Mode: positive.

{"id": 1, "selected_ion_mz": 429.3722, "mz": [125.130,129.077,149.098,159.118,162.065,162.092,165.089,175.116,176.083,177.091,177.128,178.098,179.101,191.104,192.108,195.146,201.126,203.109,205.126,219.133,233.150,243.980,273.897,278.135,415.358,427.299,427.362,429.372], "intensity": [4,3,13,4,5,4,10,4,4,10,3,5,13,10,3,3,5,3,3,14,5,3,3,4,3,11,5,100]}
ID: Tentative composition C29H49O2+. Retention 12.7 min.

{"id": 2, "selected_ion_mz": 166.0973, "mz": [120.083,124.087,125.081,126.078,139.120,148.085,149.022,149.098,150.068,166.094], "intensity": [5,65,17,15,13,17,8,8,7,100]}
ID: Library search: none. Candidate ion formulas, none certain: C8H12N3O+, score 0.82. The first would be C8H11N3O as [M+H]+. Assuming C8H12N3O+: peaks explained: 148.085 C8H10N3+, 124.087 C6H10N3+. Mass differences fit C2H2O to 124.087. Retention 12.9 min.

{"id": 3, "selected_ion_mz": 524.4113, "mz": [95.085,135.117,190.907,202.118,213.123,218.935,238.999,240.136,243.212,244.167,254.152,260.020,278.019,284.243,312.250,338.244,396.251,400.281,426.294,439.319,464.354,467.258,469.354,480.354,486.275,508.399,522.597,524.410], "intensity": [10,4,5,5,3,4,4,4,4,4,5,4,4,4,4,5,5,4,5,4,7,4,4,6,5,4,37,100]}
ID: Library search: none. No confident formula. Fragments with one fitting formula: 135.117 C10H15+, 95.085 C7H11+. Retention 12.9 min.

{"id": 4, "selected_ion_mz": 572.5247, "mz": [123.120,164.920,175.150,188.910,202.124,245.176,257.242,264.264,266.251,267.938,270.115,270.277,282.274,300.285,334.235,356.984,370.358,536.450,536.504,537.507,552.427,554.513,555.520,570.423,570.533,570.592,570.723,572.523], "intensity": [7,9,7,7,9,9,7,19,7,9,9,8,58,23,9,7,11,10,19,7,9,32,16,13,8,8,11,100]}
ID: Tentative composition C34H70NO5+. Retention 12.9 min.

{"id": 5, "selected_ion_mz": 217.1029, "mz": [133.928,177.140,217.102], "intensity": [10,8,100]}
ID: Likely inorganic or metal-containing ion. This scan alone may not settle the call. Retention 12.9 min.

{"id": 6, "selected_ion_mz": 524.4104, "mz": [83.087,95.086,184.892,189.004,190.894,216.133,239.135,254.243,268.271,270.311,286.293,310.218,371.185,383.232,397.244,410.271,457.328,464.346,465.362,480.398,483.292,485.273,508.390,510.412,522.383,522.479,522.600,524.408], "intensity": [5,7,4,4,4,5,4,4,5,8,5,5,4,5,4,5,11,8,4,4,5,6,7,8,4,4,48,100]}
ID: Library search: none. No confident formula. Fragments with one fitting formula: 95.086 C7H11+, 83.087 C6H11+. Retention 12.9 min.

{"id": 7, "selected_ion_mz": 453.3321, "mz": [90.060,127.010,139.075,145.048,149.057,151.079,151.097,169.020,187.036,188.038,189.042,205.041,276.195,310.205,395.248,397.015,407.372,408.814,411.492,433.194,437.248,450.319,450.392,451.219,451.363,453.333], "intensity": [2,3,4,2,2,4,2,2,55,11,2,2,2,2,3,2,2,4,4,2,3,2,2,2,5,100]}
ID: Tentative composition C30H45O3+. This scan alone may not settle the call. Retention 12.9 min.

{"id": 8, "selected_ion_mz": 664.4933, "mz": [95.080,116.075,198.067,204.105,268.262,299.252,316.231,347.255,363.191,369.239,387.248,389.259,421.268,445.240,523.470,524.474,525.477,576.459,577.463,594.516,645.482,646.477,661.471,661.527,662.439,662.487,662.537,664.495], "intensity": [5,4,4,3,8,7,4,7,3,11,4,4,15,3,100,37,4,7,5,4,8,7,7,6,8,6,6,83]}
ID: Tentative composition C35H71NO8P+. Retention 12.9 min.
Fragment ions: m/z 268.262 C17H34NO+ | m/z 347.255 C22H35O3+ | m/z 369.239 C17H38O6P+ | m/z 421.268 C21H42O6P+ | m/z 523.470 C33H63O4+ loss of C2H8NO4P | m/z 576.459 C35H62NO5+ loss of H9O3P | m/z 646.477 C35H69NO7P+ loss of H2O | m/z 664.495 C35H71NO8P+ precursor

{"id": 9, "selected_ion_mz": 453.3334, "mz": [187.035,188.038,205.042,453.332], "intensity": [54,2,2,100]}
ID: Tentative composition C30H45O3+. This scan alone may not settle the call. Retention 12.9 min.

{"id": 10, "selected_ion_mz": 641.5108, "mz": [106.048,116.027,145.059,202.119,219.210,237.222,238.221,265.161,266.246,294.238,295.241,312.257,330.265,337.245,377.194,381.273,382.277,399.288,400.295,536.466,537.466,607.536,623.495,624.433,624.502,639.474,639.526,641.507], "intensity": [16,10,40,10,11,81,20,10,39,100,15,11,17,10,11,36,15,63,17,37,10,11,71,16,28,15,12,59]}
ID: Likely formula C36H68N2O7 ([M+H]+, ion C36H69N2O7+). Class: Carboxylic acids and derivatives. Retention 12.9 min.
Structure candidates for C36H68N2O7 [M+H]+, most likely first: Topostin D (D640), CCCCCCCCCCCCCC(CC(=O)NCC(=O)NC(CO)C(=O)O)OC(=O)CCCCCCCCCCCC(C)C: 14% | CC(C)CCCCCCCCCCCC(=O)OC(CCCCCCCCCCC(C)C)CC(=O)NCC(=O)NC(CO)C(=O)O: 14% | NAGlySer 15:0/16:0, CCCCCCCCCCCCCCC(=O)OC(CCCCCCCC)CCCCCCC(=O)NCC(=O)NC(CO)C(=O)O: 4% | other: 68%
Fragment ions: m/z 145.059 C5H9N2O3+ | m/z 219.210 C16H27+ | m/z 237.222 C16H29O+ | m/z 265.161 C12H25O6+ | m/z 266.246 C17H32NO+ | m/z 294.238 C18H32NO2+ | m/z 337.245 C19H33N2O3+ | m/z 381.273 C21H37N2O4+ | m/z 536.466 C33H62NO4+ loss of C3H7NO3 | m/z 623.495 C36H67N2O6+ loss of H2O | m/z 641.507 C36H69N2O7+ precursor

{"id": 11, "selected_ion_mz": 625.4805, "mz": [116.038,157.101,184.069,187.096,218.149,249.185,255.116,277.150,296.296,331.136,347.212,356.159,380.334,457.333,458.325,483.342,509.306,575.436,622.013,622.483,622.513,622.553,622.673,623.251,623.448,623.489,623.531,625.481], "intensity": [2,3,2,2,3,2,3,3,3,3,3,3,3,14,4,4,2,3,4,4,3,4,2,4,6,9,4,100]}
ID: Tentative composition C38H66NaO5+. This ion alone may not settle the call. Retention 12.9 min.

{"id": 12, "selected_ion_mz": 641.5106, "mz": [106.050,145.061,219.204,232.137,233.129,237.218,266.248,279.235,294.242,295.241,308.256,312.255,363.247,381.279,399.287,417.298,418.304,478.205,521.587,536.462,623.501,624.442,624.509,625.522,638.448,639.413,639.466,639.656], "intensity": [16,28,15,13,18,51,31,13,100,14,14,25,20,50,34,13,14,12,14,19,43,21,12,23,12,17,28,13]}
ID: [M+H]+ of C36H68N2O7; a weak lead is NAGlySer 15:0/16:0, CCCCCCCCCCCCCCC(=O)OC(CCCCCCCC)CCCCCCC(=O)NCC(=O)NC(CO)C(=O)O or something close to it. Class: Carboxylic acids and derivatives. Retention 12.9 min.
Structure candidates for C36H68N2O7 [M+H]+, most likely first: NAGlySer 15:0/16:0, CCCCCCCCCCCCCCC(=O)OC(CCCCCCCC)CCCCCCC(=O)NCC(=O)NC(CO)C(=O)O: 21% | CC(C)CCCCCCCCCCCC(=O)OC(CCCCCCCCCCC(C)C)CC(=O)NCC(=O)NC(CO)C(=O)O: 18% | Topostin D (D640), CCCCCCCCCCCCCC(CC(=O)NCC(=O)NC(CO)C(=O)O)OC(=O)CCCCCCCCCCCC(C)C: 17% | other: 44%
Fragment ions: m/z 106.050 C3H8NO3+ | m/z 145.061 C5H9N2O3+ | m/z 219.204 C11H27N2O2+ | m/z 266.248 C17H32NO+ | m/z 294.242 C18H32NO2+ | m/z 295.241 C22H31+ | m/z 308.256 C19H34NO2+ | m/z 363.247 C17H35N2O6+ | m/z 381.279 C19H41O7+ | m/z 399.287 C21H39N2O5+ | m/z 417.298 C21H41N2O6+ | m/z 536.462 C33H62NO4+ loss of C3H7NO3 | m/z 623.501 C36H67N2O6+ loss of H2O

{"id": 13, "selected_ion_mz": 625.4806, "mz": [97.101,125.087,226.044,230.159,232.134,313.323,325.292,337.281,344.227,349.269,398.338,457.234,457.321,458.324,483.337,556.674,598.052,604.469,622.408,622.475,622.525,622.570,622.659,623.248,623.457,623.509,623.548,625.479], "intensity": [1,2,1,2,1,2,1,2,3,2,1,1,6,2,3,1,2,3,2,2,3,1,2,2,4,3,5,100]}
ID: Tentative composition C38H66NaO5+. This ion alone may not settle the call. Retention 13.0 min.

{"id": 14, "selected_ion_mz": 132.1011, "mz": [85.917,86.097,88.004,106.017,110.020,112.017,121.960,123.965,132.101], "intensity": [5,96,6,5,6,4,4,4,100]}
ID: Likely formula C6H13NO2 ([M+H]+, ion C6H14NO2+). This scan alone may not settle the call. Retention 13.0 min.
Structure candidates for C6H13NO2 [M+H]+, most likely first: Leucine, CC(C)CC(N)C(=O)O: 33% | other: 67%
Fragment ions: m/z 86.097 C5H12N+ loss of CH2O2 | m/z 132.101 C6H14NO2+ precursor

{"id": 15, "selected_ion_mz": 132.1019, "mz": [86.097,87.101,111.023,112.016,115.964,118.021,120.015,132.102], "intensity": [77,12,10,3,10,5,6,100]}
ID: [M+H]+ of C6H13NO2; a weak lead is Leucine, CC(C)CC(N)C(=O)O or something close to it. Class: Carboxylic acids and derivatives. This scan alone may not settle the call. Retention 13.0 min.
Structure candidates for C6H13NO2 [M+H]+, most likely first: Leucine, CC(C)CC(N)C(=O)O: 54% | Isoleucine, CCC(C)C(N)C(=O)O: 4% | other: 42%
Fragment ions: m/z 86.097 C5H12N+ loss of CH2O2 | m/z 132.102 C6H14NO2+ precursor

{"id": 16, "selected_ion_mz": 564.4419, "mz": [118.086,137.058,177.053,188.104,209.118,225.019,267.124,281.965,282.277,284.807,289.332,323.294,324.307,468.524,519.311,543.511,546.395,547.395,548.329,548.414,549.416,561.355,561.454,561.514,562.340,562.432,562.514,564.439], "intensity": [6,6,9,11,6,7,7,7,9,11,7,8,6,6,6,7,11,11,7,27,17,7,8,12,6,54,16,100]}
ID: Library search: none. Candidate ion formulas, none certain: C30H62NO8+, score 0.10. Fragments with one fitting formula: 118.086 C5H12NO2+. Retention 13.0 min.

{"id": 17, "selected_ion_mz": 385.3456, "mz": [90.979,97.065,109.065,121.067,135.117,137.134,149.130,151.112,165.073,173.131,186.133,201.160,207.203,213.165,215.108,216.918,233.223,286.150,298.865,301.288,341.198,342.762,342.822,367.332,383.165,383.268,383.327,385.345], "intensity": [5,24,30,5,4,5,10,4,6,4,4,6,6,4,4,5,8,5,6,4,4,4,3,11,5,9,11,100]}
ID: Tentative composition C27H45O+. Retention 13.1 min.

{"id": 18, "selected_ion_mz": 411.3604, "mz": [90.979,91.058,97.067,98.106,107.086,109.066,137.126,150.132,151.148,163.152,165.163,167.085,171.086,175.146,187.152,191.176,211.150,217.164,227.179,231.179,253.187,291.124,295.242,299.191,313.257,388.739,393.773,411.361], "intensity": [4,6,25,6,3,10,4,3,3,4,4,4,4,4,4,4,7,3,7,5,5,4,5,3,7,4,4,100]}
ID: Tentative composition C29H47O+. This scan alone may not settle the call. Retention 13.1 min.

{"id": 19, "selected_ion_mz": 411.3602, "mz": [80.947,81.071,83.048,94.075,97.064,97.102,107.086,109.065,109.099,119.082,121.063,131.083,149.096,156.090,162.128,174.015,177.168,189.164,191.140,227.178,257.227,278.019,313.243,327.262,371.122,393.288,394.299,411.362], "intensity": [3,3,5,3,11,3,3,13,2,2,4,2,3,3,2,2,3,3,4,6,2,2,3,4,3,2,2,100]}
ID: Tentative composition C29H47O+. This scan alone may not settle the call. Retention 13.1 min.

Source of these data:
Sample origin: Mus musculus
Acquired on: maXis
Material: feces
Strain: C57Bl/6
Time: 2 months
Extract: ethanol-water (9:1)
Method: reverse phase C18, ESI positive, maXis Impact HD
Antibiotics: none
Treatment: normal chow diet
Project: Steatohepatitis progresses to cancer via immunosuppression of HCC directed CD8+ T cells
